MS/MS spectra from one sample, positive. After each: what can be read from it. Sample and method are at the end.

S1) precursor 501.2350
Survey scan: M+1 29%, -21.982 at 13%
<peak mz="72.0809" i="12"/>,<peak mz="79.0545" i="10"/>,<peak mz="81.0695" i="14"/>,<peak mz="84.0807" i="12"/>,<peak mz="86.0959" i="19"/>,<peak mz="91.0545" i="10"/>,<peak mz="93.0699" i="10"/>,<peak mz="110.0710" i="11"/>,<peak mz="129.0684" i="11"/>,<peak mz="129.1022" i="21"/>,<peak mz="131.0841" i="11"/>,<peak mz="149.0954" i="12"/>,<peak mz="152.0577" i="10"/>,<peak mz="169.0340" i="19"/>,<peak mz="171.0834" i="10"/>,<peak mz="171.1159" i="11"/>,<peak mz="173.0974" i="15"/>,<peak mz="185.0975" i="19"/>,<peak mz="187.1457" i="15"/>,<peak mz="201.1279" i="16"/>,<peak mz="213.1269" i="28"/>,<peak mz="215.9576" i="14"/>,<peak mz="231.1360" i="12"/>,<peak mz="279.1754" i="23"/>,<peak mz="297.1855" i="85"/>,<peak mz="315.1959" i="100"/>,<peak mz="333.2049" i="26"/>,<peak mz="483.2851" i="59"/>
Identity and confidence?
Low-mass fragments fit 129.1022 C6H13N2O+, 110.0710 C5H8N3+, 93.0699 C7H9+, 91.0545 C7H7+, 84.0807 C5H10N+, 81.0695 C6H9+, 79.0545 C6H7+, 72.0809 C4H10N+. No confident formula. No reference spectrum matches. Observed at 8.7 min. Collision energy 32.

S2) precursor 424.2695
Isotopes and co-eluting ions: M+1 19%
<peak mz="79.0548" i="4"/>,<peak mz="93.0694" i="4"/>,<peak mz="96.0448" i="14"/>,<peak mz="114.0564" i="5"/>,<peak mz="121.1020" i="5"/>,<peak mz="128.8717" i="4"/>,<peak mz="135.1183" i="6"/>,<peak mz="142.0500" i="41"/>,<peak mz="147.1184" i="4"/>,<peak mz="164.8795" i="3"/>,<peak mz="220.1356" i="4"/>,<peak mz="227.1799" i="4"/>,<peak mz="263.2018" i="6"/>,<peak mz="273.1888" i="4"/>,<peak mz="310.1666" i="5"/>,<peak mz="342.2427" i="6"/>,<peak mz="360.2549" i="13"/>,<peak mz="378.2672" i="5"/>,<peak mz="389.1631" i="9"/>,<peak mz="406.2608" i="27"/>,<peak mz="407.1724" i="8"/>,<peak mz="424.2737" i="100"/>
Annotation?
Precursor loses CH2O2 + H2O to 360.2549. Low-mass fragments fit 142.0500 C6H8NO3+, 96.0448 C5H6NO+, 93.0694 C7H9+, 79.0548 C6H7+. No confident formula. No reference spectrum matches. Observed at 8.7 min. Collision energy 32.

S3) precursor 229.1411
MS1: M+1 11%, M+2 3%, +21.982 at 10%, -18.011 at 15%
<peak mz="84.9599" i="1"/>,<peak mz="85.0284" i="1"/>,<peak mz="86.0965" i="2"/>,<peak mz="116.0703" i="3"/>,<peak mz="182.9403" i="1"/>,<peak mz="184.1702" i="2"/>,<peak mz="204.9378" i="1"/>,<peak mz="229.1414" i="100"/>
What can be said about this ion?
Reads as inorganic or metal-containing ion. A better scan would help confirm this. Estimated probability 0.78. Observed at 8.7 min. Collision energy 32.

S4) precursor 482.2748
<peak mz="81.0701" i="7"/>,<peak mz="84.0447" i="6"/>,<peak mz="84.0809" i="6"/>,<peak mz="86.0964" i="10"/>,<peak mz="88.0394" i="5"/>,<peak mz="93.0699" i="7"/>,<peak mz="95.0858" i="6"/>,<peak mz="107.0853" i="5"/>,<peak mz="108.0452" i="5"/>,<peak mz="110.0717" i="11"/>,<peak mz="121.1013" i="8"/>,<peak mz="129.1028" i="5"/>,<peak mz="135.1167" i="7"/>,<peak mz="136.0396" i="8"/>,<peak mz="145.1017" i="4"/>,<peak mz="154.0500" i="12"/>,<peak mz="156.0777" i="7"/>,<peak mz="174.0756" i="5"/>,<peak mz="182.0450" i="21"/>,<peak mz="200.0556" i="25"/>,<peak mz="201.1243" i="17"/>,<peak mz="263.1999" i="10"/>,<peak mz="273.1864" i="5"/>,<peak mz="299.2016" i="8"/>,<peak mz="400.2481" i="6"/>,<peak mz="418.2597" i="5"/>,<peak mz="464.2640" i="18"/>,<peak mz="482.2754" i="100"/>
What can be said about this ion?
Ion formula probably C25H40NO8+. Estimated probability 0.78. The spectrum may be mixed. Observed at 8.7 min. Collision energy 32.
Peaks: 482.2754: C25H40NO8+ precursor | 464.2640: C25H38NO7+ (H2O lost) | 418.2597: C24H36NO5+ (CH2O2 + H2O lost) | 400.2481: C24H34NO4+ (CH6O4 lost) | 299.2016: C20H27O2+ | 263.1999: C17H27O2+ | 200.0556: C8H10NO5+ | 182.0450: C8H8NO4+ | 174.0756: C7H12NO4+ | 154.0500: C7H8NO3+ | 145.1017: C11H13+ | 136.0396: C7H6NO2+ | 135.1167: C10H15+ | 121.1013: C9H13+ | 108.0452: C6H6NO+ | 107.0853: C8H11+ | 95.0858: C7H11+ | 93.0699: C7H9+ | 88.0394: C3H6NO2+ | 86.0964: C5H12N+ | 84.0809: C5H10N+ | 84.0447: C4H6NO+ | 81.0701: C6H9+

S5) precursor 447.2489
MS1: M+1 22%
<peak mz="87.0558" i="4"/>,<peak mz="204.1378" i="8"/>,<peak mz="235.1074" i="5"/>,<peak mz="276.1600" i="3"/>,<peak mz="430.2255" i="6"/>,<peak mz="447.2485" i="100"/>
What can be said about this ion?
Ion formula probably C24H35N2O6+. Estimated probability 0.62. Observed at 8.7 min. Collision energy 32.
Peaks: 447.2485: C24H35N2O6+ precursor | 276.1600: C16H22NO3+ | 235.1074: C12H15N2O3+ | 204.1378: C13H18NO+ | 87.0558: C3H7N2O+

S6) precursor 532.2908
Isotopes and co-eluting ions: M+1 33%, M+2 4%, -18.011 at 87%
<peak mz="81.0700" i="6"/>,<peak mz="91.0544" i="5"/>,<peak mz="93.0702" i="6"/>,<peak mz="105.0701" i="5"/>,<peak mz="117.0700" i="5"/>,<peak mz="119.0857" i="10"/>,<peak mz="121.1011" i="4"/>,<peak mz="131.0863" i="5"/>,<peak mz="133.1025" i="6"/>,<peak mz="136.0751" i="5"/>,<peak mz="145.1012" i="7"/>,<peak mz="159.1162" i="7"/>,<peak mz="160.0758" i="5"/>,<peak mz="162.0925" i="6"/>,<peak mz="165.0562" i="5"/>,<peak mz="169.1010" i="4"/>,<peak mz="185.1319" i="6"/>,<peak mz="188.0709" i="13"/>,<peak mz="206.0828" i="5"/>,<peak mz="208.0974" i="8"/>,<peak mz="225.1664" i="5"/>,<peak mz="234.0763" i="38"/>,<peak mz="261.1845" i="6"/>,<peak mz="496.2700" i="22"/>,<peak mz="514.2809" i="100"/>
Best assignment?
Ion formula probably C29H42NO8+. Estimated probability 0.83. Observed at 8.7 min. Collision energy 32.
Peaks: 514.2809: C29H40NO7+ (H2O lost) | 496.2700: C29H38NO6+ (2 H2O lost) | 261.1845: C17H25O2+ | 234.0763: C12H12NO4+ | 208.0974: C11H14NO3+ | 188.0709: C11H10NO2+ | 185.1319: C14H17+ | 169.1010: C13H13+ | 160.0758: C10H10NO+ | 159.1162: C12H15+ | 145.1012: C11H13+ | 136.0751: C8H10NO+ | 131.0863: C10H11+ | 121.1011: C9H13+ | 119.0857: C9H11+ | 117.0700: C9H9+ | 105.0701: C8H9+ | 93.0702: C7H9+ | 91.0544: C7H7+ | 81.0700: C6H9+

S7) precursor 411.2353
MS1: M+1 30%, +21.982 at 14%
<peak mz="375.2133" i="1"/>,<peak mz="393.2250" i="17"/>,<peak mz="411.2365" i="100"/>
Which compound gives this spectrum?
Ion formula probably C20H36NaO7+. A better scan would help confirm this. Estimated probability 0.72. Observed at 8.7 min. Collision energy 32.
Peaks: 411.2365: C20H36NaO7+ precursor | 393.2250: C20H34NaO6+ (H2O lost)

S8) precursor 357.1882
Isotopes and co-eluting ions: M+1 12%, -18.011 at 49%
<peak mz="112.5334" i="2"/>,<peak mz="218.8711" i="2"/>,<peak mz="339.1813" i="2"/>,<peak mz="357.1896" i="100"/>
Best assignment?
Ion formula probably C16H30NaO7+. Another ion of the same compound would help confirm this. Observed at 8.7 min. Collision energy 32.

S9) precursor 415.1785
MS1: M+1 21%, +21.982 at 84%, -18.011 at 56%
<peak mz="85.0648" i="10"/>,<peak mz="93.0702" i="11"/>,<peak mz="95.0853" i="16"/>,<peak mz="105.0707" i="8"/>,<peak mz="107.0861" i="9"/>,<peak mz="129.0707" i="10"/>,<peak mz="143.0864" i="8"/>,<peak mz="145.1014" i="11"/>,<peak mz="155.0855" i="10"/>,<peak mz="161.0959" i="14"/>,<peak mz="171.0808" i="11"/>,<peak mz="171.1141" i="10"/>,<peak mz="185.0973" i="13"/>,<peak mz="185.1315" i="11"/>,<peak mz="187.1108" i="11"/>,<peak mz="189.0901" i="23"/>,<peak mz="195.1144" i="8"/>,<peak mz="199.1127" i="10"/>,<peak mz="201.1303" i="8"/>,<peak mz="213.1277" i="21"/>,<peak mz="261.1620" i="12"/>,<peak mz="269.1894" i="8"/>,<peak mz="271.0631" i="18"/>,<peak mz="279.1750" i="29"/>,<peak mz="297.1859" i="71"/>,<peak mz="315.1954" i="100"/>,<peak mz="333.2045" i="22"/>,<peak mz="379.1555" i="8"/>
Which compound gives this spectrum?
Likely formula C20H30O7S ([M+H]+, ion C20H31O7S+). Another ion of the same compound would help confirm this. Estimated probability 0.90. Observed at 8.8 min. Collision energy 32.
Peaks: 315.1954: C20H27O3+ (H4O4S lost) | 271.0631: C12H15O5S+ | 269.1894: C19H25O+ | 213.1277: C15H17O+ | 201.1303: C11H21OS+ | 199.1127: C14H15O+ | 171.0808: C12H11O+ | 161.0959: C11H13O+ | 155.0855: C12H11+ | 145.1014: C11H13+ | 143.0864: C11H11+ | 129.0707: C10H9+ | 107.0861: C8H11+ | 105.0707: C8H9+ | 95.0853: C7H11+ | 93.0702: C7H9+ | 85.0648: C5H9O+

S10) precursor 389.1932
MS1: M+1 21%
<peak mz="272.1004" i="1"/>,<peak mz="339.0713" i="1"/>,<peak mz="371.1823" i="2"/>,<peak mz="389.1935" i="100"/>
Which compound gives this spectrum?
Ion formula probably C20H30NaO6+. Estimated probability 0.90. Observed at 8.8 min. Collision energy 32.
Peaks: 389.1935: C20H30NaO6+ precursor | 371.1823: C20H28NaO5+ (H2O lost)

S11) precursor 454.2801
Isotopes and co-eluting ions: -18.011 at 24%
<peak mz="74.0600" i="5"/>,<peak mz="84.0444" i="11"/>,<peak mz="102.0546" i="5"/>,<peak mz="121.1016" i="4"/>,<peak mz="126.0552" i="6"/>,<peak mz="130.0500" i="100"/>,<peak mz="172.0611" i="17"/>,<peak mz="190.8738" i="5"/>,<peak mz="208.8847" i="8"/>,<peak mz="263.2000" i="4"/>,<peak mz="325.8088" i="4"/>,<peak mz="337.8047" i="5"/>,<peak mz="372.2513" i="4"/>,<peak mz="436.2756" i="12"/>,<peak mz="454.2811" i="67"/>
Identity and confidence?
Ion formula probably C24H40NO7+. A better scan would help confirm this. Estimated probability 0.75. Observed at 8.8 min. Collision energy 32.
Peaks: 454.2811: C24H40NO7+ precursor | 263.2000: C17H27O2+ | 172.0611: C7H10NO4+ | 130.0500: C5H8NO3+ | 126.0552: C6H8NO2+ | 121.1016: C9H13+ | 102.0546: C4H8NO2+ | 84.0444: C4H6NO+ | 74.0600: C3H8NO+

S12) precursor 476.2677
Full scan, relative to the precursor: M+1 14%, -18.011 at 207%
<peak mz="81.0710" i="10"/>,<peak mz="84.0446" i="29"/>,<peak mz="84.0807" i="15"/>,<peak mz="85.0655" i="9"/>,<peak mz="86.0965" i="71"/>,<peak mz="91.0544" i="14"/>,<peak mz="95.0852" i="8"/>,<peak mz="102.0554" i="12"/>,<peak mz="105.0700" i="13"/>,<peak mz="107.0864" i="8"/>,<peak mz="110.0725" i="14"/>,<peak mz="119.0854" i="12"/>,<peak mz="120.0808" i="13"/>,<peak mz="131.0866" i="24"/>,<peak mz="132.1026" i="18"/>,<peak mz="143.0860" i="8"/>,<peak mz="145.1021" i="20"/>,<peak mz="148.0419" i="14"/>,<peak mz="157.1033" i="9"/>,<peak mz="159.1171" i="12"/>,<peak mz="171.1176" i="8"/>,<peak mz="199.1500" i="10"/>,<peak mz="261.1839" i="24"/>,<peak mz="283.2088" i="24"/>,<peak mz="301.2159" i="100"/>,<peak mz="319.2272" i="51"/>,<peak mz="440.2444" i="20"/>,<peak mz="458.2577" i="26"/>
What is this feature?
Ion formula probably C23H42NO7S+. Another ion of the same compound would help confirm this. Estimated probability 0.77. Observed at 8.8 min. Collision energy 32.
Peaks: 458.2577: C23H40NO6S+ (H2O lost) | 319.2272: C20H31O3+ | 301.2159: C20H29O2+ | 283.2088: C17H31OS+ | 171.1176: C13H15+ | 159.1171: C12H15+ | 148.0419: C5H10NO2S+ | 145.1021: C11H13+ | 143.0860: C11H11+ | 132.1026: C6H14NO2+ | 131.0866: C10H11+ | 120.0808: C8H10N+ | 119.0854: C9H11+ | 107.0864: C8H11+ | 105.0700: C8H9+ | 102.0554: C4H8NO2+ | 95.0852: C7H11+ | 91.0544: C7H7+ | 86.0965: C5H12N+ | 85.0655: C5H9O+ | 84.0807: C5H10N+ | 84.0446: C4H6NO+

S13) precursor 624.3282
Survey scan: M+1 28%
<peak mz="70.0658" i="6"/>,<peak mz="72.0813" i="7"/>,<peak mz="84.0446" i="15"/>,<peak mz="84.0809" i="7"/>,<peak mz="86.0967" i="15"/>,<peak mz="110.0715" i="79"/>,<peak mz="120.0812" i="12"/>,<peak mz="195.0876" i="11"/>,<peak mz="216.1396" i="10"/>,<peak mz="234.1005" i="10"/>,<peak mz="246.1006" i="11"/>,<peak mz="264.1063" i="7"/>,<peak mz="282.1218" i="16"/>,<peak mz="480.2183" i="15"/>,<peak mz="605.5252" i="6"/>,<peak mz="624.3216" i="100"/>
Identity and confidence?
Low-mass fragments fit 120.0812 C8H10N+, 110.0715 C5H8N3+, 86.0967 C5H12N+, 84.0809 C5H10N+, 84.0446 C4H6NO+, 72.0813 C4H10N+, 70.0658 C4H8N+. Formula candidates: C26H52N5O8P2+ 0.35. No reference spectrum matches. Observed at 8.8 min. Collision energy 32.

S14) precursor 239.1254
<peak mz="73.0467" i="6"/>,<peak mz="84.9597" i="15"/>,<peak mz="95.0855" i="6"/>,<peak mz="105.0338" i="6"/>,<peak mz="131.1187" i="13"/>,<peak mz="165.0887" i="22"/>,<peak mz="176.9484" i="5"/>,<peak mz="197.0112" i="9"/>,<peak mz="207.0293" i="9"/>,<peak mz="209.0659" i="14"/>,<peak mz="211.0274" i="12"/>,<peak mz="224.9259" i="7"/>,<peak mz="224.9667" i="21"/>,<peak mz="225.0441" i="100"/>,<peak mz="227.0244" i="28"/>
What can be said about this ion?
Reads as siloxane background ion. Estimated probability 0.95. The spectrum may be mixed. Observed at 8.8 min. Collision energy 32.

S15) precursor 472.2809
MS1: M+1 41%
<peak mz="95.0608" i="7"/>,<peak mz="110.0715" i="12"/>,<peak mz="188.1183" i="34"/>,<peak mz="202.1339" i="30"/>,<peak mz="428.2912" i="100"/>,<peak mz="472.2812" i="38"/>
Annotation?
Ion formula probably C26H38N3O5+. Estimated probability 0.66. Observed at 8.8 min. Collision energy 32.
Peaks: 472.2812: C26H38N3O5+ precursor | 428.2912: C25H38N3O3+ (CO2 lost) | 202.1339: C12H16N3+ | 188.1183: C11H14N3+ | 110.0715: C5H8N3+ | 95.0608: C5H7N2+

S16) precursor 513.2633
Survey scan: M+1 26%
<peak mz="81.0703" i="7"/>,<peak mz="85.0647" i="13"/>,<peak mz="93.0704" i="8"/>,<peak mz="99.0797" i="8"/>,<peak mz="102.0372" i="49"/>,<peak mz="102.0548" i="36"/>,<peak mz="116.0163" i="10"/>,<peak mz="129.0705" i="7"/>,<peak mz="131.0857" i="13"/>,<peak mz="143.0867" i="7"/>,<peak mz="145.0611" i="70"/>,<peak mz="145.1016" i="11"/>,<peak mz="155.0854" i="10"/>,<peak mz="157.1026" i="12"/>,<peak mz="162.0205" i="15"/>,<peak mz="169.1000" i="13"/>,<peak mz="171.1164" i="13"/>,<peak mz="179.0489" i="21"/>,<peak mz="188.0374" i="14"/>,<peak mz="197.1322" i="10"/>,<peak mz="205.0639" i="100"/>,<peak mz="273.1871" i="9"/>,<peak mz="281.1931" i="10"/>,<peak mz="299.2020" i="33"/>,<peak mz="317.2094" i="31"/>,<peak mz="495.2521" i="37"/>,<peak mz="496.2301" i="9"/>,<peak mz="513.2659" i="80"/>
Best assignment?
Ion formula probably C25H41N2O7S+. Estimated probability 0.63. Observed at 8.8 min. Collision energy 32.
Peaks: 513.2659: C25H41N2O7S+ precursor | 495.2521: C25H39N2O6S+ (H2O lost) | 281.1931: C17H29OS+ | 205.0639: C7H13N2O3S+ | 197.1322: C15H17+ | 188.0374: C7H10NO3S+ | 171.1164: C13H15+ | 155.0854: C12H11+ | 145.1016: C11H13+ | 145.0611: C5H9N2O3+ | 131.0857: C10H11+ | 129.0705: C10H9+ | 116.0163: C4H6NOS+ | 102.0548: C4H8NO2+ | 102.0372: C4H8NS+ | 99.0797: C6H11O+ | 93.0704: C7H9+ | 85.0647: C5H9O+ | 81.0703: C6H9+

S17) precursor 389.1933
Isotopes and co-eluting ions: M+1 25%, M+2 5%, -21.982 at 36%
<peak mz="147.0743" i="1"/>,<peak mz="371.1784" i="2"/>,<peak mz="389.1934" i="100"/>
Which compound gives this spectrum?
Ion formula probably C20H30NaO6+. A better scan would help confirm this. Observed at 8.8 min. Collision energy 32.

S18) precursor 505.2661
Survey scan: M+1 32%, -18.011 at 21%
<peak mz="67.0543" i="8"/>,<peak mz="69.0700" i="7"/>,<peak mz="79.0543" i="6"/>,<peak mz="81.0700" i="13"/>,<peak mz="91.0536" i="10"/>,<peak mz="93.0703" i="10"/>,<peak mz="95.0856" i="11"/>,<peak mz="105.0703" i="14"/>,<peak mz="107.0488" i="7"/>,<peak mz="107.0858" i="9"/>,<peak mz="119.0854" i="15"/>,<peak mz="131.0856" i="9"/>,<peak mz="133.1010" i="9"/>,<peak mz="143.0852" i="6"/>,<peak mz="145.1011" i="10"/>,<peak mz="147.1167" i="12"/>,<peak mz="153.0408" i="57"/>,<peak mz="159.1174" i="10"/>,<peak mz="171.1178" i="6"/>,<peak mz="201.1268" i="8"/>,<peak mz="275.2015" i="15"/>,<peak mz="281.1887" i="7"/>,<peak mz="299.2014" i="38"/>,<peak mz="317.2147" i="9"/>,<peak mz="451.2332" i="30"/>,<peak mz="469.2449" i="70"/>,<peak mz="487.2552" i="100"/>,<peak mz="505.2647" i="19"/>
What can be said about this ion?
Likely formula C25H36N4O7 ([M+H]+, ion C25H37N4O7+). Estimated probability 0.80. Observed at 8.9 min. Collision energy 32.
Peaks: 505.2647: C25H37N4O7+ precursor | 487.2552: C25H35N4O6+ (H2O lost) | 469.2449: C25H33N4O5+ (2 H2O lost) | 451.2332: C25H31N4O4+ (3 H2O lost) | 299.2014: C20H27O2+ | 275.2015: C18H27O2+ | 201.1268: C14H17O+ | 171.1178: C13H15+ | 159.1174: C12H15+ | 153.0408: C5H5N4O2+ | 147.1167: C11H15+ | 145.1011: C11H13+ | 143.0852: C11H11+ | 133.1010: C10H13+ | 131.0856: C10H11+ | 119.0854: C9H11+ | 107.0858: C8H11+ | 107.0488: C7H7O+ | 105.0703: C8H9+ | 95.0856: C7H11+ | 93.0703: C7H9+ | 91.0536: C7H7+ | 81.0700: C6H9+ | 79.0543: C6H7+ | 69.0700: C5H9+ | 67.0543: C5H7+

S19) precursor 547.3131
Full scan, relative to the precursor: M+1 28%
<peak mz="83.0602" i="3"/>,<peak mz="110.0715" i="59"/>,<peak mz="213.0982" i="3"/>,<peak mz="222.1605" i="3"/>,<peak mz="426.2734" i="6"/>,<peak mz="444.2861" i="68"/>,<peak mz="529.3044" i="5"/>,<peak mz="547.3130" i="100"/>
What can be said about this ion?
Composition C28H43N4O7+; not identified further. A better scan would help confirm this. Estimated probability 0.97. Observed at 8.9 min. Collision energy 32.
Peaks: 547.3130: C28H43N4O7+ precursor | 529.3044: C28H41N4O6+ (H2O lost) | 444.2861: C25H38N3O4+ | 222.1605: C12H20N3O+ | 213.0982: C8H13N4O3+ | 110.0715: C5H8N3+ | 83.0602: C4H7N2+

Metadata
MS platform: Thermo Q Exactive HF-X Orbitrap
Run type: pooled QC
Run details: chromatography: Reversed phase; Acquity UPLC HSS T3 C18 (100 x 2.1mm, 1.8um); material: Seminal plasma
Data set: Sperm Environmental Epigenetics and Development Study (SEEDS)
